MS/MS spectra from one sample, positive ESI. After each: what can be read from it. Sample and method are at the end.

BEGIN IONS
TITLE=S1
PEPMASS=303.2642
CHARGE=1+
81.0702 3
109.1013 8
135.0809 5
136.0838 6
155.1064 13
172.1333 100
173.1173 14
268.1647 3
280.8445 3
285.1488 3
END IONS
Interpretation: Ranked ion formulas (unconfirmed): C16H35N2O3+, score 0.78. Top candidate: [M+H]+ of C16H34N2O3. If C16H35N2O3+: fragments: 173.1173 C9H17O3+, 172.1333 C9H18NO2+, 155.1064 C9H15O2+, 135.0809 C9H11O+, 109.1013 C8H13+. RT 420 s.

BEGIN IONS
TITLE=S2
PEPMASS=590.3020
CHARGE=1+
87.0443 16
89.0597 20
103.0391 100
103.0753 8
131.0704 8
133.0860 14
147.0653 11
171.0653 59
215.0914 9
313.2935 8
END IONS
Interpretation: By mass alone: 171.0653 C8H11O4+, 147.0653 C6H11O4+, 133.0860 C6H13O3+, 131.0704 C6H11O3+, 103.0753 C5H11O2+, 103.0391 C4H7O3+, 89.0597 C4H9O2+, 87.0443 C4H7O2+. Commonly read as 89.0597 (polyethylene glycol unit), though other structures fit. RT 265 s.

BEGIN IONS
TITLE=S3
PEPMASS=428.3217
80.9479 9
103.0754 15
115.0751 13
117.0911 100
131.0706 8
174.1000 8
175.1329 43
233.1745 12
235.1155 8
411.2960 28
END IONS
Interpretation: Losses from the precursor: NH3 to 411.2960. By mass alone: 131.0706 C6H11O3+, 117.0911 C6H13O2+, 115.0751 C6H11O2+, 103.0754 C5H11O2+. RT 378 s.

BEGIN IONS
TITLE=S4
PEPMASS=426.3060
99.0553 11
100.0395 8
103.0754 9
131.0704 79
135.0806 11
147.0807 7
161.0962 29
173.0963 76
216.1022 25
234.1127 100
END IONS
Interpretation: Ranked ion formulas (unconfirmed): C20H44NO8+, score 0.67. If C20H44NO8+: fragments: 173.0963 C12H13O+, 161.0962 C11H13O+, 147.0807 C10H11O+, 135.0806 C9H11O+, 131.0704 C6H11O3+, 103.0754 C5H11O2+. RT 377 s.

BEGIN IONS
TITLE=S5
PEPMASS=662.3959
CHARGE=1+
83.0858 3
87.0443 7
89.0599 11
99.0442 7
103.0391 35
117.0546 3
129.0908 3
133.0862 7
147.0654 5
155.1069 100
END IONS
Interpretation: Ranked ion formulas (unconfirmed): C29H60NO15+, score 0.77; C42H52N3O4+, score 0.21. Top candidate: [M+NH4]+ of C29H56O15. If C29H60NO15+: fragments: 155.1069 C9H15O2+, 147.0654 C6H11O4+, 133.0862 C6H13O3+, 103.0391 C4H7O3+, 99.0442 C5H7O2+, 89.0599 C4H9O2+, 87.0443 C4H7O2+. RT 406 s.

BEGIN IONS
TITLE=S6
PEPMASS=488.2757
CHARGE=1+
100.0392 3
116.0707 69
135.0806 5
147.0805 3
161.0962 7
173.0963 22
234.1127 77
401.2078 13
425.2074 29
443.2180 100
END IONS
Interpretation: Likely formula C26H37N3O6 ([M+H]+, ion C26H38N3O6+). RT 430 s.
Peak formulas, by exact mass: 116.0707 C5H10NO2+ | 135.0806 C9H11O+ | 161.0962 C11H13O+ | 173.0963 C12H13O+ | 234.1127 C13H16NO3+ | 401.2078 C22H29N2O5+ (C4H9NO lost) | 425.2074 C24H29N2O5+ (C2H9NO lost) | 443.2180 C24H31N2O6+ (C2H7N lost)
Ranked candidates for C26H37N3O6 [M+H]+: 0.16 CC(=O)NCC(O)COc1ccc(C(C)(C)c2ccc(OCC(O)CNC(=O)N(C)C)cc2)cc1 (in silico) | 0.84 something else

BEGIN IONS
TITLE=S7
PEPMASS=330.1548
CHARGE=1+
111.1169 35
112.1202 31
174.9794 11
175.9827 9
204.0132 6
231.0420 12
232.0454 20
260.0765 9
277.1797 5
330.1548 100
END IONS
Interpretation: By mass alone: 111.1169 C8H15+. RT 441 s.

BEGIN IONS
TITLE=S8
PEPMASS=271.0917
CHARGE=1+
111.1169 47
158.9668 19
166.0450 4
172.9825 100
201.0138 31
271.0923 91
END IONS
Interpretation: Reads as metal adduct ion. RT 269 s.

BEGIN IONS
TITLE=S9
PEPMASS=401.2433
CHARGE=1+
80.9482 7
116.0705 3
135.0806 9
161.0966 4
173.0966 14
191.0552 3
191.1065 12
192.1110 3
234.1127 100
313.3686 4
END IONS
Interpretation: Tentative composition C23H33N2O4+. RT 481 s.
Peak formulas, by exact mass: 135.0806 C9H11O+ | 173.0966 C12H13O+ | 191.1065 C12H15O2+ | 234.1127 C13H16NO3+ (C10H17NO lost)

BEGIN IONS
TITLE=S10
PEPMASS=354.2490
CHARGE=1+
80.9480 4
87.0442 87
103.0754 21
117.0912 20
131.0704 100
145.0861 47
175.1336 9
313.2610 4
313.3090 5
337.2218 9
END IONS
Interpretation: Likely formula C16H32O7 ([M+NH4]+, ion C16H36NO7+). RT 401 s.
Peak formulas, by exact mass: 87.0442 C4H7O2+ | 103.0754 C5H11O2+ | 117.0912 C6H13O2+ | 131.0704 C6H11O3+ | 145.0861 C7H13O3+ | 175.1336 C9H19O3+ (C7H17NO4 lost) | 337.2218 C16H33O7+ (NH3 lost)

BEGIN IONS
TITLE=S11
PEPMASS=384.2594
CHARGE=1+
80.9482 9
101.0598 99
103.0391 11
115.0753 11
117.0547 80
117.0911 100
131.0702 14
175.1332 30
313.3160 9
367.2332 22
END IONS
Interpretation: Likely formula C17H34O8 ([M+NH4]+, ion C17H38NO8+). A better scan would help confirm this. RT 347 s.
Peak formulas, by exact mass: 101.0598 C5H9O2+ | 103.0391 C4H7O3+ | 115.0753 C6H11O2+ | 117.0547 C5H9O3+ | 117.0911 C6H13O2+ | 131.0702 C6H11O3+ | 175.1332 C9H19O3+ | 367.2332 C17H35O8+ (NH3 lost)

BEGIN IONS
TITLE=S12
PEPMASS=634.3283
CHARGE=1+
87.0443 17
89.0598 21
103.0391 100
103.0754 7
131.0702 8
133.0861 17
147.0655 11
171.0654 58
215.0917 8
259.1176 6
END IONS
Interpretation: By mass alone: 171.0654 C8H11O4+, 147.0655 C6H11O4+, 133.0861 C6H13O3+, 131.0702 C6H11O3+, 103.0754 C5H11O2+, 103.0391 C4H7O3+, 89.0598 C4H9O2+, 87.0443 C4H7O2+. Commonly read as 133.0861 (polyethylene glycol unit), 89.0598 (polyethylene glycol unit), though other structures fit. RT 274 s.

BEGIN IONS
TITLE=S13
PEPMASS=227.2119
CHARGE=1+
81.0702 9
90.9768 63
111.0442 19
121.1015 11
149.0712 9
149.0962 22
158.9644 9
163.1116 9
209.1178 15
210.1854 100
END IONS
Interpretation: Likely formula C13H26N2O ([M+H]+, ion C13H27N2O+). RT 351 s.

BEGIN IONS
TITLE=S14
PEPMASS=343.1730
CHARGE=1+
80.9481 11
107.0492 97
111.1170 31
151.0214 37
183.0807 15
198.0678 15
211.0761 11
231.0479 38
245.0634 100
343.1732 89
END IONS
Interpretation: Ranked ion formulas (unconfirmed): C21H27O2S+, score 0.79; C15H28NaO7+, score 0.17. If C21H27O2S+: peaks explained: 245.0634 C14H13O2S+, 231.0479 C13H11O2S+, 211.0761 C14H11O2+, 183.0807 C13H11O+, 151.0214 C8H7OS+, 111.1170 C8H15+, 107.0492 C7H7O+. RT 362 s.

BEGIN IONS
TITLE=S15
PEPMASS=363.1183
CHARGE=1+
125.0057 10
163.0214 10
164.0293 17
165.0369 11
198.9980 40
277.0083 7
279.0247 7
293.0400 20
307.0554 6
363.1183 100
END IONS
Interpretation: Losses from the precursor: C4H8 to 307.0554. Ranked ion formulas (unconfirmed): C20H24ClO2S+, score 0.33. RT 358 s.

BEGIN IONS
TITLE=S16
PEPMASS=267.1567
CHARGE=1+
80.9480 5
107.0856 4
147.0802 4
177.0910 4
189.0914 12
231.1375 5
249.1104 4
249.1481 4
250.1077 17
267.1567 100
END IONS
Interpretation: Unknown. RT 287 s.

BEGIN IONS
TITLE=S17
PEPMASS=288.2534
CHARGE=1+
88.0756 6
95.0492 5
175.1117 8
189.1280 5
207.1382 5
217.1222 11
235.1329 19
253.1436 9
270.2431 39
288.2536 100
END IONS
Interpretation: Likely formula C16H33NO3 ([M+H]+, ion C16H34NO3+). RT 315 s.

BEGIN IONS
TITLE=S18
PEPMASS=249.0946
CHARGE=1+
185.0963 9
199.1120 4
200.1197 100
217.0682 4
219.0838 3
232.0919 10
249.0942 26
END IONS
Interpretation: Reads as calcium adduct ion (CaC8H21N2O2S+). RT 392 s.

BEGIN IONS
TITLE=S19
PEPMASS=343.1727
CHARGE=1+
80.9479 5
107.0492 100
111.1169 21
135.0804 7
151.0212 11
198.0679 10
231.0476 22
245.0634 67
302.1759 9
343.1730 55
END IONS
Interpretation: Ranked ion formulas (unconfirmed): C21H27O2S+, score 0.62; C15H28NaO7+, score 0.20. If C21H27O2S+: assigned ions: 245.0634 C14H13O2S+, 231.0476 C13H11O2S+, 151.0212 C8H7OS+, 135.0804 C9H11O+, 111.1169 C8H15+, 107.0492 C7H7O+. RT 332 s.

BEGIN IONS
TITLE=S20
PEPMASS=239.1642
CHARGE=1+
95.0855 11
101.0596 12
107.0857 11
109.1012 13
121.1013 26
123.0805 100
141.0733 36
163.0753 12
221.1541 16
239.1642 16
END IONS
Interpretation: Likely formula C14H22O3 ([M+H]+, ion C14H23O3+). RT 425 s.
Peak formulas, by exact mass: 95.0855 C7H11+ (C7H12O3 lost) | 101.0596 C5H9O2+ (C9H14O lost) | 107.0857 C8H11+ (C6H12O3 lost) | 109.1012 C8H13+ (C6H10O3 lost) | 121.1013 C9H13+ (C5H10O3 lost) | 123.0805 C8H11O+ (C6H12O2 lost) | 221.1541 C14H21O2+ (H2O lost) | 239.1642 C14H23O3+ (precursor)

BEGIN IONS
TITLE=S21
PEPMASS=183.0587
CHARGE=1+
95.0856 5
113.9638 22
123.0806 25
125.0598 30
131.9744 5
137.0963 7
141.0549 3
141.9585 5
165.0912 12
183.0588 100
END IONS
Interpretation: By mass alone: 123.0806 C8H11O+, 95.0856 C7H11+. RT 264 s.

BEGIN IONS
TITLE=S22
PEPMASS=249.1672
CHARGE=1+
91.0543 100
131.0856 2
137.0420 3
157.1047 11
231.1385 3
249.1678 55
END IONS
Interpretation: Tentative composition C16H25S+. RT 314 s.
Peak formulas, by exact mass: 91.0543 C7H7+ (C9H18S lost) | 157.1047 C9H17S+ (C7H8 lost) | 249.1678 C16H25S+ (precursor)

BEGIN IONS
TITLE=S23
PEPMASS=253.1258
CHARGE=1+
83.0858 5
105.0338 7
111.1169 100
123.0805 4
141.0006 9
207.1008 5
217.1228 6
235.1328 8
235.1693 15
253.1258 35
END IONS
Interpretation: Ranked ion formulas (unconfirmed): C14H21O2S+, score 0.56. If C14H21O2S+: assigned ions: 217.1228 C14H17O2+, 141.0006 C6H5O2S+, 123.0805 C8H11O+, 111.1169 C8H15+, 105.0338 C7H5O+, 83.0858 C6H11+. RT 465 s.

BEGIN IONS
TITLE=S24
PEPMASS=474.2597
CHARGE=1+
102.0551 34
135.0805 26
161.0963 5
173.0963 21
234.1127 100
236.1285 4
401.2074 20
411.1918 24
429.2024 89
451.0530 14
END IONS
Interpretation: Tentative composition C25H36N3O6+. Likely class: Benzene and substituted derivatives. RT 427 s.
Peak formulas, by exact mass: 102.0551 C4H8NO2+ | 135.0805 C9H11O+ | 161.0963 C11H13O+ | 173.0963 C12H13O+ | 234.1127 C13H16NO3+ | 401.2074 C22H29N2O5+ (C3H7NO lost) | 411.1918 C23H27N2O5+ (C2H9NO lost) | 429.2024 C23H29N2O6+ (C2H7N lost)

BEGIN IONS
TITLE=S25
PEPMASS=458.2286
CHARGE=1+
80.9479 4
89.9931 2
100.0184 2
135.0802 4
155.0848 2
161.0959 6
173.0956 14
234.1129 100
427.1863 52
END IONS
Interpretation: Tentative composition C24H32N3O6+. RT 476 s.
Peak formulas, by exact mass: 161.0959 C11H13O+ | 173.0956 C12H13O+ | 234.1129 C13H16NO3+ | 427.1863 C23H27N2O6+ (CH5N lost)

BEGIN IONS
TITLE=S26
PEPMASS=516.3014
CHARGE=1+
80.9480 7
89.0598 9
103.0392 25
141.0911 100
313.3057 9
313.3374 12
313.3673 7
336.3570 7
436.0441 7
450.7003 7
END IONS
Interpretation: By mass alone: 141.0911 C8H13O2+, 103.0392 C4H7O3+, 89.0598 C4H9O2+. Ranked ion formulas (unconfirmed): C22H46NO12+, score 0.34. RT 350 s.

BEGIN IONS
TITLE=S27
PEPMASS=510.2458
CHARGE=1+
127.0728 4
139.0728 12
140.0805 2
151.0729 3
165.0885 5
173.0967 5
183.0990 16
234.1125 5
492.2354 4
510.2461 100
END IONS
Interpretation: Tentative composition C25H32N7O5+. RT 366 s.
Peak formulas, by exact mass: 165.0885 C6H9N6+ | 173.0967 C12H13O+ | 183.0990 C6H11N6O+ | 234.1125 C13H16NO3+ | 492.2354 C25H30N7O4+ (H2O lost) | 510.2461 C25H32N7O5+ (precursor)
Ranked candidates for C25H31N7O5 [M+H]+: 0.19 CC(C)(c1ccc(OCC(O)CNc2nc(N)nc(N)n2)cc1)c1ccc(OCC2CNC(=O)O2)cc1 (in silico) | 0.81 something else

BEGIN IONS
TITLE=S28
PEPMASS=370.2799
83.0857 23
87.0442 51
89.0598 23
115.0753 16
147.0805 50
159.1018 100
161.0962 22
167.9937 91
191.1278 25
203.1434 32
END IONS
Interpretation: By mass alone: 159.1018 C8H15O3+, 115.0753 C6H11O2+, 89.0598 C4H9O2+, 87.0442 C4H7O2+, 83.0857 C6H11+. Commonly read as 89.0598 (polyethylene glycol unit), though other structures fit. RT 413 s.

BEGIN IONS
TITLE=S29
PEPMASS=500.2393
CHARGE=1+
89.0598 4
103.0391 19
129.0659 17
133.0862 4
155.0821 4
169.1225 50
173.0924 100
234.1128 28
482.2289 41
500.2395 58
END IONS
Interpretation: Tentative composition C26H34N3O7+. RT 405 s.
Peak formulas, by exact mass: 103.0391 C4H7O3+ | 129.0659 C5H9N2O2+ | 155.0821 C7H11N2O2+ | 169.1225 C10H17O2+ | 173.0924 C7H13N2O3+ | 234.1128 C13H16NO3+ | 482.2289 C26H32N3O6+ (H2O lost) | 500.2395 C26H34N3O7+ (precursor)

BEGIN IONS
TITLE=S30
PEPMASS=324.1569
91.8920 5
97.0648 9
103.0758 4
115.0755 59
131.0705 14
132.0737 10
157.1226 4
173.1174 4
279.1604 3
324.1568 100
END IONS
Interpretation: [M+Na]+ of C18H23NO3; best candidate, uncertain: 4-[2-[4-(3-amino-2-hydroxypropoxy)phenyl]propan-2-yl]phenol, CC(C)(c1ccc(O)cc1)c1ccc(OCC(O)CN)cc1. Another ion of the same compound would help confirm this. RT 335 s.
Peak formulas, by exact mass: 97.0648 C6H9O+ | 103.0758 C5H11O2+ | 115.0755 C6H11O2+ | 131.0705 C6H11O3+ (C12H12NNa lost) | 157.1226 C9H17O2+ (C9H6NNaO lost) | 173.1174 C9H17O3+ (C9H6NNa lost) | 324.1568 C18H23NNaO3+ (precursor)

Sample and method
Source given for the study: Ocean Environmental Samples
MS platform: Q Exactive
Method: Q Exactive
Title: 220420 EcoHABMBARI0421 EnvMetabOrbi
Keywords: Ocean
Repository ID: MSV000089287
